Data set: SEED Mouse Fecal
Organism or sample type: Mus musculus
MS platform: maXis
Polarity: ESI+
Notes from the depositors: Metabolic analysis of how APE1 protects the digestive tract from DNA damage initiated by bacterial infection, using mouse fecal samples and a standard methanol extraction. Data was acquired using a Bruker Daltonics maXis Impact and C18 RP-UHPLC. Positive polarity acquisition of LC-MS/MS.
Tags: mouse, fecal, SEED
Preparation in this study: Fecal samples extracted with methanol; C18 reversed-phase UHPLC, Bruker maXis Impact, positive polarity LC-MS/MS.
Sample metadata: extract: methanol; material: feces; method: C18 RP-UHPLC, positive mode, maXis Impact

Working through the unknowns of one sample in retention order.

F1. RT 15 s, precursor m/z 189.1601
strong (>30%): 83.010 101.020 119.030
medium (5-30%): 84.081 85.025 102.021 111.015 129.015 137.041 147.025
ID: Composition C9H21N2O2+; not identified further. A better scan would help confirm this. Some main peaks are unassigned, so the spectrum may be mixed.

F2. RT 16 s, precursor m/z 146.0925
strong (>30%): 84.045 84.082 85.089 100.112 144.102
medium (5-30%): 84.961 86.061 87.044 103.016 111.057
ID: Composition C5H12N3O2+; not identified further. Some main peaks are unassigned, so the spectrum may be mixed.

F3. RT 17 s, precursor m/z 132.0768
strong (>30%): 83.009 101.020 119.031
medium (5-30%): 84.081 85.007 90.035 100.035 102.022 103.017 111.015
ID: Probably not a sample metabolite as such: magnesium adduct ion, MgC6H13Na+. Estimated probability 0.71.

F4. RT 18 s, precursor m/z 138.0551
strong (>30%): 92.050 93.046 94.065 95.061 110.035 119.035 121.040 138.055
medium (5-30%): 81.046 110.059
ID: Composition C7H8NO2+; not identified further. Class: Pyridines and derivatives. Estimated probability 0.99.
Peaks:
  92.050 = C6H6N+
  94.065 = C6H8N+
  110.059 = C6H8NO+
  138.055 = C7H8NO2+ (precursor)

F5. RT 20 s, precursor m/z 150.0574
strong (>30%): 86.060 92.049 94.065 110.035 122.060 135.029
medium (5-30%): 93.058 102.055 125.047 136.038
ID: Best ion formula, uncertain: C5H12NO2S+. Some main peaks are unassigned, so the spectrum may be mixed.

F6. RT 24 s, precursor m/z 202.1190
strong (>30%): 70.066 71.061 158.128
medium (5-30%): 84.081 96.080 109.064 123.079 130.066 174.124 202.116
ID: Best ion formula, uncertain: C8H16N3O3+. Class: Carboxylic acids and derivatives. Estimated probability 0.55.
Structure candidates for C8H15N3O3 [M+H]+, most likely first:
  2-Oxo-5-(3,3-dimethylguanidine-1-yl)pentanoic acid, CN(C)C(N)=NCCCC(=O)C(=O)O (47%)
  not listed (53%)
Peaks:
  70.066 = C4H8N+
  71.061 = C3H7N2+
  84.081 = C5H10N+
  96.080 = C6H10N+
  109.064 = C7H9O+
  158.128 = C7H16N3O+
  174.124 = C7H16N3O2+
  202.116 = C8H16N3O3+ (precursor)

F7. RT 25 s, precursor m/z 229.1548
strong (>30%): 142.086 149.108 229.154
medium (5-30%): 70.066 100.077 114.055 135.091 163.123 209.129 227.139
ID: Likely formula C11H20N2O3 ([M+H]+, ion C11H21N2O3+). A better scan would help confirm this. Estimated probability 0.73.
Peaks:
  70.066 = C4H8N+
  100.077 = C5H10NO+
  114.055 = C5H8NO2+
  135.091 = C8H11N2+
  142.086 = C7H12NO2+
  149.108 = C9H13N2+
  163.123 = C10H15N2+
  229.154 = C11H21N2O3+ (precursor)

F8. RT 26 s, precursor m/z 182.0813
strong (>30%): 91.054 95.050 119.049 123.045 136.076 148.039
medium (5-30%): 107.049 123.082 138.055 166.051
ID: Likely Tyrosine, NC(Cc1ccc(O)cc1)C(=O)O (C9H11NO3, [M+H]+). Class: Carboxylic acids and derivatives. Estimated probability 0.72.
Structure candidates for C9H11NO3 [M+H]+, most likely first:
  Tyrosine, NC(Cc1ccc(O)cc1)C(=O)O (72%)
  not listed (28%)
Peaks:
  91.054 = C7H7+ benzyl/tropylium
  95.050 = C6H7O+ from *c1ccc(O)cc1
  107.049 = C7H7O+ hydroxybenzyl
  119.049 = C8H7O+
  123.082 = C8H11O+
  136.076 = C8H10NO+ tyrosine immonium
  138.055 = C7H8NO2+
  148.039 = C8H6NO2+
  166.051 = C8H8NO3+
